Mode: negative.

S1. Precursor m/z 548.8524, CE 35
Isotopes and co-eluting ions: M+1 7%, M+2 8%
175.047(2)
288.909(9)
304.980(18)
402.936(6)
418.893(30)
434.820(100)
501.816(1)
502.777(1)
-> Reads as inorganic or metal-containing ion. Observed at 576 s.

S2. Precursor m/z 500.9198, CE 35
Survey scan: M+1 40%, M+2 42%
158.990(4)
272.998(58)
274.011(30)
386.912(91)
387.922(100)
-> Reads as inorganic or metal-containing ion. Observed at 572 s.

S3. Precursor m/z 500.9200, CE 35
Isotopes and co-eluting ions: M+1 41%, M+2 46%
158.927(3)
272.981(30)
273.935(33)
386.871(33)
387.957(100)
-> Reads as inorganic or metal-containing ion. Observed at 574 s.

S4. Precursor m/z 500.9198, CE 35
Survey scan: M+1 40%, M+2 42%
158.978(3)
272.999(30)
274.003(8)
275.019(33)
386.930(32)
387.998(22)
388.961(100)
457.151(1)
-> Reads as inorganic or metal-containing ion. A better scan would help confirm this. Observed at 572 s.

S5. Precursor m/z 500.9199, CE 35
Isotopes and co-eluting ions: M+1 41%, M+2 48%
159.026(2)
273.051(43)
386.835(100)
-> Reads as inorganic or metal-containing ion. A better scan would help confirm this. Observed at 568 s.

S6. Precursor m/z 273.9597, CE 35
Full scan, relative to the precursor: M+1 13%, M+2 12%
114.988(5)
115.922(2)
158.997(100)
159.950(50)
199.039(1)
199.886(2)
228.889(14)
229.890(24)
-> Reads as inorganic or metal-containing ion. Observed at 573 s.

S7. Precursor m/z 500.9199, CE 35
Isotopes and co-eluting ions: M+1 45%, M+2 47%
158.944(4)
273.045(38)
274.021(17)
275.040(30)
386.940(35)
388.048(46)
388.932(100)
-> Reads as inorganic or metal-containing ion. A better scan would help confirm this. Observed at 575 s.

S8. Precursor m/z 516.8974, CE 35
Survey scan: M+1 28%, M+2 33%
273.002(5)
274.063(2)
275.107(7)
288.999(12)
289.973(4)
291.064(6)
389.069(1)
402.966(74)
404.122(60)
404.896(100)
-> Reads as inorganic or metal-containing ion. A better scan would help confirm this. Observed at 565 s.

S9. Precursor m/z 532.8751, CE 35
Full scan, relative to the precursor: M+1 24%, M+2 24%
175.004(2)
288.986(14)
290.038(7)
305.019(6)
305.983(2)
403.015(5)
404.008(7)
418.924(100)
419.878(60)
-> Reads as inorganic or metal-containing ion. Observed at 576 s.

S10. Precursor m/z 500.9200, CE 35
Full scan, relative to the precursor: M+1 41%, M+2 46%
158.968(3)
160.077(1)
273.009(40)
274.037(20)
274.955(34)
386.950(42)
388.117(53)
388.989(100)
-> Reads as inorganic or metal-containing ion. A better scan would help confirm this. Observed at 573 s.

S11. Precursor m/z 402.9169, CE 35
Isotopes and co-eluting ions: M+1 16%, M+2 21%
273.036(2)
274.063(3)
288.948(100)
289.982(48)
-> Reads as inorganic or metal-containing ion. Observed at 569 s.

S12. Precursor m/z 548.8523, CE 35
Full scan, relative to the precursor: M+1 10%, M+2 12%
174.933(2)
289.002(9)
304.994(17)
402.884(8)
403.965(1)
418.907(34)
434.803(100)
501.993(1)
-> Reads as inorganic or metal-containing ion. Observed at 570 s.

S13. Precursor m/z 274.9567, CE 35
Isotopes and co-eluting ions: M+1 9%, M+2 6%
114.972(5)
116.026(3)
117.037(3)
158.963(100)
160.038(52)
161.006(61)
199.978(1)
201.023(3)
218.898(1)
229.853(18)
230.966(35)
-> Reads as inorganic or metal-containing ion. A better scan would help confirm this. Observed at 569 s.

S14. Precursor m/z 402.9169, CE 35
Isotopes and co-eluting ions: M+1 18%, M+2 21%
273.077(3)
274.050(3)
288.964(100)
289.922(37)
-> Reads as inorganic or metal-containing ion. A better scan would help confirm this. Observed at 571 s.

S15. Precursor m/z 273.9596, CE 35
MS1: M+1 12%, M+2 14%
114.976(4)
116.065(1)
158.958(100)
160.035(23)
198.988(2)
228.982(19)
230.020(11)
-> Reads as inorganic or metal-containing ion. Observed at 571 s.

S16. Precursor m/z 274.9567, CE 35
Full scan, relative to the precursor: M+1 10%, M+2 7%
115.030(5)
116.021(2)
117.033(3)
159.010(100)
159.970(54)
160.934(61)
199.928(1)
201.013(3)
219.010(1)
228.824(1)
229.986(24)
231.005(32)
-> Reads as inorganic or metal-containing ion. A better scan would help confirm this. Observed at 568 s.

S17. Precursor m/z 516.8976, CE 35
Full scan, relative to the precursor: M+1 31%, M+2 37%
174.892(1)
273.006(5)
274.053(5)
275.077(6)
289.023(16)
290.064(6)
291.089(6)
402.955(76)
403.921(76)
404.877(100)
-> Reads as inorganic or metal-containing ion. Observed at 569 s.

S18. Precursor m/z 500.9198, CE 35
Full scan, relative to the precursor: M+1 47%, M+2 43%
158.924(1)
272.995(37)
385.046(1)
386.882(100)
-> Reads as inorganic or metal-containing ion. Observed at 567 s.

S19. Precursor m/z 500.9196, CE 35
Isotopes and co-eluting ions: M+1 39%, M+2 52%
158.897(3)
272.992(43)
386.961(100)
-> Reads as inorganic or metal-containing ion. A better scan would help confirm this. Observed at 565 s.

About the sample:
Listed for the study as a whole: Petroselinum crispum, blank sample
Acquired on: LTQ-FT (Thermo Fisher Scientific)
Sample metadata: cultivar: Paramount; treatment: greenhouse grown, 34S labeled; organism: Petroselinum crispum
Project: LC-MS analysis of parsley
